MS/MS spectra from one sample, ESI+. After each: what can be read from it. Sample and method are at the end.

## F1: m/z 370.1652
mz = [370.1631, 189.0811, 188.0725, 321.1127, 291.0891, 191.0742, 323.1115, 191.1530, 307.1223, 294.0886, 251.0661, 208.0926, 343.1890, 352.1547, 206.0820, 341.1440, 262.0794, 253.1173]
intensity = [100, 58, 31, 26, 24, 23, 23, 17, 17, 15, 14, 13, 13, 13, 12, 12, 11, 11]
Ion formula probably C21H24NO5+. RT 138 s.

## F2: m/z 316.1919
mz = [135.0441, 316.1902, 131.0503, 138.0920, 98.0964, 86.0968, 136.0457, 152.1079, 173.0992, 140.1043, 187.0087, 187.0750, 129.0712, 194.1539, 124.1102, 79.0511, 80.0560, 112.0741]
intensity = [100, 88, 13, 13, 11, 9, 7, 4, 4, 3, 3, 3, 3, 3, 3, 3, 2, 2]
Likely piperettine, O=C(CCCCC=Cc1ccc2c(c1)OCO2)N1CCCCC1 or a close isomer (C19H25NO3, [M+H]+). RT 220 s.
Candidates, with the chance of each: piperettine, O=C(CCCCC=Cc1ccc2c(c1)OCO2)N1CCCCC1 as [M+H]+, p=43%; C=CC(C)(C)c1cc2cc(CC=C(C)C)c(O)cc2oc1=O as [M+NH4]+, p=6%; none of these, p=51%

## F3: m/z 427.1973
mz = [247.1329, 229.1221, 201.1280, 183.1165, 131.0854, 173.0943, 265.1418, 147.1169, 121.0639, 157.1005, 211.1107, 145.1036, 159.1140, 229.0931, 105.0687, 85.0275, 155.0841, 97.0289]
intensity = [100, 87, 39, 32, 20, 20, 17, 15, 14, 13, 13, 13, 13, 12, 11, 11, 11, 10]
Likely formula C21H30O9 ([M+H]+, ion C21H31O9+). RT 128 s.

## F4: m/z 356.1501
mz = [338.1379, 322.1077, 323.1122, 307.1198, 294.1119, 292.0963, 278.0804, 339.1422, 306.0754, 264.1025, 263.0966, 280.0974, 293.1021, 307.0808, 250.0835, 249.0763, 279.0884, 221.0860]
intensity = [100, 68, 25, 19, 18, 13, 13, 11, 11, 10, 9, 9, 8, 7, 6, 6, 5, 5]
Tentatively COc1ccc(C(O)c2nccc3cc(OC)c(OC)cc23)cc1OC (C20H21NO5, [M+H]+). Likely class: Isoquinolines and derivatives. RT 132 s.
Candidates for C20H21NO5 [M+H]+, with the chance of each: COc1ccc(C(O)c2nccc3cc(OC)c(OC)cc23)cc1OC, p=55%; none of these, p=45%

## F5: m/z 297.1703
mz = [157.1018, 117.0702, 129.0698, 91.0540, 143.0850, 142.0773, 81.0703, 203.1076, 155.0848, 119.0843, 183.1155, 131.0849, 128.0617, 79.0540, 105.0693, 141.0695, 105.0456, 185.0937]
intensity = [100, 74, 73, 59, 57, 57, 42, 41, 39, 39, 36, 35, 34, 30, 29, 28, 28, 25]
Likely formula C16H24O5 ([M+H]+, ion C16H25O5+). RT 139 s.
Candidates for C16H24O5 [M+H]+, with the chance of each: CC(=O)CCCC=CC1CC(O)CC1C(O)C=CC(=O)O, p=49%; CC(=O)C=CC1C(O)CC(=O)C1CCCCCCC(=O)O, p=12%; none of these, p=39%

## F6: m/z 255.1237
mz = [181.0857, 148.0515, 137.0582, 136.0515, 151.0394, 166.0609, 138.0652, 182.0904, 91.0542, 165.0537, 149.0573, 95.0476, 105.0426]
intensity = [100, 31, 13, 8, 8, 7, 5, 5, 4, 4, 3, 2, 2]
Likely formula C13H18O5 ([M+H]+, ion C13H19O5+). RT 174 s.
Candidates for C13H18O5 [M+H]+, with the chance of each: ethyl 2-(3,4,5-trimethoxyphenyl)acetate, CCOC(=O)Cc1cc(OC)c(OC)c(OC)c1, p=23%; Methyl 3-(2,4,5-trimethoxyphenyl)propanoate, COC(=O)CCc1cc(OC)c(OC)cc1OC, p=5%; none of these, p=72%

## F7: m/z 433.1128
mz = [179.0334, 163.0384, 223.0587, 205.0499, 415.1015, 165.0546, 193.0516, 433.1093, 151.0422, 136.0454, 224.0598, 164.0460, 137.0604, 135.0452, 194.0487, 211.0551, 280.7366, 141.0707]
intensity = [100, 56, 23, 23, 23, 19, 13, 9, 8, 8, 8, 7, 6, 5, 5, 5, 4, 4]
Ion formula probably C21H21O10+. RT 133 s.

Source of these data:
Acquired on: Maxis II HD Bruker q-TOF
Preparation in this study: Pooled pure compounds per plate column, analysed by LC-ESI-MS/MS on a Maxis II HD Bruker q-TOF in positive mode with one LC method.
Material: 4-(3-hydroxybutyl)phenol
Run type: standard
Data set: NIH NGC Natural Products 2406 Standards analyzed by untargeted LC-MS/MS in positive ionization mode - part 1
Accession: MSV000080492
